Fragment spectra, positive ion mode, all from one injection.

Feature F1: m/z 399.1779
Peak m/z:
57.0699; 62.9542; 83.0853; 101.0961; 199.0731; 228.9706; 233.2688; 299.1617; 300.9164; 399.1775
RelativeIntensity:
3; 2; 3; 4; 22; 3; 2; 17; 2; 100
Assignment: Tentative composition C21H28NaO6+. This scan alone may not settle the call. (p = 0.84) The spectrum may be mixed. Retention time: 3.2 min. CE 23.
Peaks:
  m/z 57.0699 C4H9+
  m/z 83.0853 C6H11+
  m/z 101.0961 C6H13O+
  m/z 199.0731 C11H12NaO2+
  m/z 299.1617 C17H24NaO3+
  m/z 399.1775 C21H28NaO6+ (precursor)

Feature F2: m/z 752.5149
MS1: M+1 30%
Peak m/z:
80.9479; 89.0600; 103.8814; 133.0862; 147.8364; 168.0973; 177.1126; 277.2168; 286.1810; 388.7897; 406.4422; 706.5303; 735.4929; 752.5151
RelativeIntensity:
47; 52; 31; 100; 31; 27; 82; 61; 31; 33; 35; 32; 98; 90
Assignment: The ion is C38H74NO13+. Retention time: 3.2 min. CE 23.

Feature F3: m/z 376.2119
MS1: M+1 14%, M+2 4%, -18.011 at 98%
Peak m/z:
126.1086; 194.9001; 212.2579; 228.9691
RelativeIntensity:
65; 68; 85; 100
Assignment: Tentative composition C21H30NO5+. Another ion of the same compound would help confirm this. Some main peaks are unassigned, so the spectrum may be mixed. Retention time: 3.4 min. CE 23.

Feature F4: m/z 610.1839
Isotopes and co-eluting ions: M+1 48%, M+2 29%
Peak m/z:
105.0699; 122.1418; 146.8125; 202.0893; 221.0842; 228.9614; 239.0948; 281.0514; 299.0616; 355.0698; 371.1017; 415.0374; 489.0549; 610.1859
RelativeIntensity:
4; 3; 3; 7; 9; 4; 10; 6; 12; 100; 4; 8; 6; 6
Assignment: Reads as siloxane background ion. (p = 0.95). Retention time: 3.3 min. CE 23.

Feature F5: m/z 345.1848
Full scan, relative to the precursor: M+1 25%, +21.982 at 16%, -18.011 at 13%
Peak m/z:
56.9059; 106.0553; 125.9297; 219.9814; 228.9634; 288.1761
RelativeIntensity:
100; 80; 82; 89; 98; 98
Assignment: Tentative composition C24H25O2+. This scan alone may not settle the call. Some main peaks are unassigned, so the spectrum may be mixed. Retention time: 3.3 min. CE 23.

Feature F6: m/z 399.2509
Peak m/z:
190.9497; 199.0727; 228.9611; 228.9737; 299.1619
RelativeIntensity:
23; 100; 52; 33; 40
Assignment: [M+H]+ of C18H39O7P; best candidate, uncertain: Tri(butoxyethyl)phosphate, CCCCOCCOP(=O)(OCCOCCCC)OCCOCCCC. Likely class: Organic phosphoric acids and derivatives. This scan alone may not settle the call. (p = 0.61) The spectrum may be mixed. Retention time: 3.1 min. CE 23.
Peaks:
  m/z 199.0727 C6H16O5P+
  m/z 299.1619 C12H28O6P+
Possible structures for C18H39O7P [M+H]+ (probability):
  0.61 Tri(butoxyethyl)phosphate, CCCCOCCOP(=O)(OCCOCCCC)OCCOCCCC
  0.05 tris[1-(2-methylpropoxy)ethyl] phosphate, CC(C)COC(C)OP(=O)(OC(C)OCC(C)C)OC(C)OCC(C)C
  0.03 tris(1-propoxypropyl) phosphate, CCCOC(CC)OP(=O)(OC(CC)OCCC)OC(CC)OCCC
  0.31 something else

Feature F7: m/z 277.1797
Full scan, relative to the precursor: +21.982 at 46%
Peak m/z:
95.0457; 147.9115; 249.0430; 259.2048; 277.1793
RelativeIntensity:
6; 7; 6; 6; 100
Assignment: Tentative composition C17H25O3+. This scan alone may not settle the call. Retention time: 3.3 min. CE 23.

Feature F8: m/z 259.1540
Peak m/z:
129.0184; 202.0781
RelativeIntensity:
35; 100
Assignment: The ion is C13H23O5+. This scan alone may not settle the call. Retention time: 3.1 min. CE 23.

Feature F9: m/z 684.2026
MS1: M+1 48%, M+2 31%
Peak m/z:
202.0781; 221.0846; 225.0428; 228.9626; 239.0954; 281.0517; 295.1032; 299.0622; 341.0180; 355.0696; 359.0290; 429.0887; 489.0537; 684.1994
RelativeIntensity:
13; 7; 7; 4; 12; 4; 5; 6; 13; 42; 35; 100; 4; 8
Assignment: Reads as siloxane background ion. (p = 0.95). Retention time: 3.1 min. CE 23.

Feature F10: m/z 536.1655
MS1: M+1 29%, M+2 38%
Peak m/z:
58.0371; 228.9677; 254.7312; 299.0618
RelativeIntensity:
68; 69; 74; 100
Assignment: Reads as siloxane background ion. This scan alone may not settle the call. (p = 0.93). Retention time: 3.1 min. CE 23.

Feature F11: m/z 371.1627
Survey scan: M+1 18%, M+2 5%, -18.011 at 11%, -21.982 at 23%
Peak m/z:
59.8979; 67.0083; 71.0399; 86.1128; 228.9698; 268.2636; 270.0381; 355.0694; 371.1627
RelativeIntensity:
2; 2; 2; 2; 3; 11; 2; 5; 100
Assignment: Reads as siloxane background ion. This scan alone may not settle the call. (p = 0.93). Retention time: 3.2 min. CE 23.

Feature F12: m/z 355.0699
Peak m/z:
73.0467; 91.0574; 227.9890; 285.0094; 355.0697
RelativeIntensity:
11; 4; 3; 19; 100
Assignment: Reads as siloxane background ion. (p = 0.95). Retention time: 3.3 min. CE 23.

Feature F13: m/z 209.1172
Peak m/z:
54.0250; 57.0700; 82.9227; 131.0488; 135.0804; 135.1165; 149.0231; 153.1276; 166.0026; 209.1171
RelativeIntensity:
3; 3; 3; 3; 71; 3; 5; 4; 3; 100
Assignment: Tentative composition C12H17O3+. (p = 0.83) The spectrum may be mixed. Retention time: 3.1 min. CE 23.
Peaks:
  m/z 135.0804 C9H11O+
  m/z 135.1165 C10H15+
  m/z 153.1276 C10H17O+
  m/z 209.1171 C12H17O3+ (precursor)

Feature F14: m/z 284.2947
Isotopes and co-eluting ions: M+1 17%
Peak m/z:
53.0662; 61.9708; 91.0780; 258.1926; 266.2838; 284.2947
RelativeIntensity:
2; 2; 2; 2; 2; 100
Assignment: The ion is C18H38NO+. Retention time: 3.3 min. CE 23.

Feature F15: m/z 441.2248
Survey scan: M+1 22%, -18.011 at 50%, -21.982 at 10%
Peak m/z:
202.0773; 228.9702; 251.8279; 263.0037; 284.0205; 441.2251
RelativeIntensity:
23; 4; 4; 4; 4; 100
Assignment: Tentative composition C24H34NaO6+. This scan alone may not settle the call. (p = 0.83). Retention time: 3.1 min. CE 23.
Peaks:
  m/z 202.0773 C16H10+•
  m/z 441.2251 C24H34NaO6+ (precursor)
Possible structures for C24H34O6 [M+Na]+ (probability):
  0.24 COCC(Cc1ccc(OC)c(OC)c1)C(COC)Cc1ccc(OC)c(OC)c1
  0.76 something else

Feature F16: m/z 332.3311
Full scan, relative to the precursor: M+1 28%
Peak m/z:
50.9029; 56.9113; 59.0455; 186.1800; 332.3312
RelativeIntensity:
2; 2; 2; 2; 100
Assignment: Tentative composition C23H42N+. Retention time: 3.2 min. CE 23.

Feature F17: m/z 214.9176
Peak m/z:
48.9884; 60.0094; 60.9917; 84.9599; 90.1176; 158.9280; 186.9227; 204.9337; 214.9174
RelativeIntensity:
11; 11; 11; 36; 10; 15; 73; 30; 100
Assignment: Reads as inorganic or metal-containing ion. (p = 0.80). Retention time: 3.3 min. CE 23.

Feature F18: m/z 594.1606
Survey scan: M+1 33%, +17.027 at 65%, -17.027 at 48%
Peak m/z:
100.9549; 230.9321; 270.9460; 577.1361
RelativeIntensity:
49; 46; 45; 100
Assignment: Tentative composition C30H28NO12+. This scan alone may not settle the call. Some main peaks are unassigned, so the spectrum may be mixed. Retention time: 3.2 min. CE 23.

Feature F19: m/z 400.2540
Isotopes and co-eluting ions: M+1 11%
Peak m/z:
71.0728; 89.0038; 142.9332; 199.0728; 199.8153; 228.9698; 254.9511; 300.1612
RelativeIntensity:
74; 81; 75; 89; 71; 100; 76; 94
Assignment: The ion is C18H40O7P+. The selected precursor is its M+1 isotope peak. Retention time: 3.3 min. CE 23.

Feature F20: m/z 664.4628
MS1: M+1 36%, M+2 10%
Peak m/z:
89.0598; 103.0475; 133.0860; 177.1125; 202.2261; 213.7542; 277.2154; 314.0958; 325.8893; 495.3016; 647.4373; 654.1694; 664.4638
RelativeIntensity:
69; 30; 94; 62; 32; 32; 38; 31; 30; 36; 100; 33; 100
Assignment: [M+NH4]+ of C34H62O11; best candidate, uncertain: Oxtoxynol-10, CC(C)(C)CC(C)(C)c1ccc(OCCOCCOCCOCCOCCOCCOCCOCCOCCOCCO)cc1. Likely class: Benzene and substituted derivatives. This scan alone may not settle the call. (p = 0.56). Retention time: 3.3 min. CE 23.
Peaks:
  m/z 89.0598 C4H9O2+
  m/z 133.0860 C6H13O3+
  m/z 177.1125 C8H17O4+
  m/z 277.2154 C18H29O2+
  m/z 647.4373 C34H63O11+
  m/z 664.4638 C34H66NO11+ (precursor)
Possible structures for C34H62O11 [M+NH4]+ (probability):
  0.56 Oxtoxynol-10, CC(C)(C)CC(C)(C)c1ccc(OCCOCCOCCOCCOCCOCCOCCOCCOCCOCCO)cc1
  0.06 CCCCCCCCc1ccc(OCCOCCOCCOCCOCCOCCOCCOCCOCCOCCO)cc1
  0.04 CCCCCC(C)(C)c1ccc(OCCOCCOCCOCCOCCOCCOCCOCCOCCOCCO)cc1
  0.03 CC(C)(C)c1ccc(OCCOCCOCCOCCOCCOCCOCCOCCOCCOCCO)c(C(C)(C)C)c1
  0.31 something else

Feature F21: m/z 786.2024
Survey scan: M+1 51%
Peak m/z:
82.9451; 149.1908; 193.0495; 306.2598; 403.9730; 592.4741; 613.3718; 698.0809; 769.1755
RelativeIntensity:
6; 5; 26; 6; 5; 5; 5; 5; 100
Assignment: Likely O=C1OCCOC(=O)c2ccc(cc2)C(=O)OCCOC(=O)c2ccc(cc2)C(=O)OCCOC(=O)c2ccc(cc2)C(=O)OCCOC(=O)c2ccc1cc2 (C40H32O16, [M+NH4]+). (p = 0.70). Retention time: 3.1 min. CE 23.
Peaks:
  m/z 193.0495 C10H9O4+
  m/z 769.1755 C40H33O16+
Possible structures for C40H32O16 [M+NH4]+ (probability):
  0.70 O=C1OCCOC(=O)c2ccc(cc2)C(=O)OCCOC(=O)c2ccc(cc2)C(=O)OCCOC(=O)c2ccc(cc2)C(=O)OCCOC(=O)c2ccc1cc2
  0.30 something else

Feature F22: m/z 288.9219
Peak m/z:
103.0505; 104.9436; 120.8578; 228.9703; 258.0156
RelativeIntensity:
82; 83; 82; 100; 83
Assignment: Reads as inorganic or metal-containing ion. (p = 0.65). Retention time: 3.3 min. CE 23.

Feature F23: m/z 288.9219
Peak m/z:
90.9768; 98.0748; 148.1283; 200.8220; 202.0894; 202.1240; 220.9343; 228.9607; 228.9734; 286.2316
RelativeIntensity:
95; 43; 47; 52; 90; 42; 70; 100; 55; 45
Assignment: Reads as inorganic or metal-containing ion. This scan alone may not settle the call. (p = 0.78). Retention time: 3.1 min. CE 23.

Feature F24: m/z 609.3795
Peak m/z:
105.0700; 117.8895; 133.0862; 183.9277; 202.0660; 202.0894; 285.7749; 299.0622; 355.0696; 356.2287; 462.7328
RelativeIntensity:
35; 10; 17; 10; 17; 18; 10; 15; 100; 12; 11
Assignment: Reads as siloxane background ion. This scan alone may not settle the call. (p = 0.93) The spectrum may be mixed. Retention time: 3.2 min. CE 23.

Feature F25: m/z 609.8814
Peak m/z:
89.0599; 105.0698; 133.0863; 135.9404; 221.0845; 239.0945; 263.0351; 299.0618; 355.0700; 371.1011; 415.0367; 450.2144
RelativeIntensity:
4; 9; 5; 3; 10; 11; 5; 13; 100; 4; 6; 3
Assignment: Reads as siloxane background ion. (p = 0.95) The spectrum may be mixed. Retention time: 3.2 min. CE 23.

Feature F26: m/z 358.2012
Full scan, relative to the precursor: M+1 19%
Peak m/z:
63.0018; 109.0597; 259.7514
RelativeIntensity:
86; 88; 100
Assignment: Tentative composition C21H28NO4+. This scan alone may not settle the call. Retention time: 3.3 min. CE 23.

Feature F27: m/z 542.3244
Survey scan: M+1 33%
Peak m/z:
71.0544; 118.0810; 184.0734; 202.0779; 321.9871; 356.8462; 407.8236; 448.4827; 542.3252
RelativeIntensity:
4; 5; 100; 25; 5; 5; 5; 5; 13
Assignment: Tentatively the lipid LPC 20:5 (C28H48NO7P, [M+H]+). This scan alone may not settle the call. (p = 0.58). Retention time: 3.1 min. CE 23.
Peaks:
  m/z 184.0734 C5H15NO4P+
  m/z 542.3252 C28H49NO7P+ (precursor)

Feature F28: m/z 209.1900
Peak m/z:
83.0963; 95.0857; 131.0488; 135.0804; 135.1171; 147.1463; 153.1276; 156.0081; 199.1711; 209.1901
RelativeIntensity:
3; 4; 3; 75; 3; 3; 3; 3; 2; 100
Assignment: Likely formula C14H24O ([M+H]+, ion C14H25O+). The spectrum may be mixed. Retention time: 3.2 min. CE 23.

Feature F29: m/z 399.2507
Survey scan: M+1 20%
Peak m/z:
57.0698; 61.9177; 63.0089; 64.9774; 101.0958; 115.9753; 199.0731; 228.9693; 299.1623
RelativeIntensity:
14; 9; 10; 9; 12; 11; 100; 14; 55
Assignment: Likely Tri(butoxyethyl)phosphate, CCCCOCCOP(=O)(OCCOCCCC)OCCOCCCC (C18H39O7P, [M+H]+). Likely class: Organic phosphoric acids and derivatives. (p = 0.86). Retention time: 3.3 min. CE 23.
Peaks:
  m/z 57.0698 C4H9+ (piece *CCCC)
  m/z 101.0958 C6H13O+ (piece *CCOCCCC)
  m/z 199.0731 C6H16O5P+
  m/z 299.1623 C12H28O6P+ (piece *OP(=O)(OCCOCCCC)OCCOCCCC)
Possible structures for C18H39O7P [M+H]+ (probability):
  0.86 Tri(butoxyethyl)phosphate, CCCCOCCOP(=O)(OCCOCCCC)OCCOCCCC
  0.14 something else

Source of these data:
Sample origin: Homo sapiens
MS platform: Thermo Orbitrap Exploris 240
Sample metadata: treatment: HCMV infection (TB40/E-GFP); strain: HFF-hTERT fibroblasts; material: cultured fibroblast cells; time: 24 hours post infection; chromatography: Reversed phase; Phenomenex Kinetex C18 (100 x 2.1mm,2.6um)
Dataset: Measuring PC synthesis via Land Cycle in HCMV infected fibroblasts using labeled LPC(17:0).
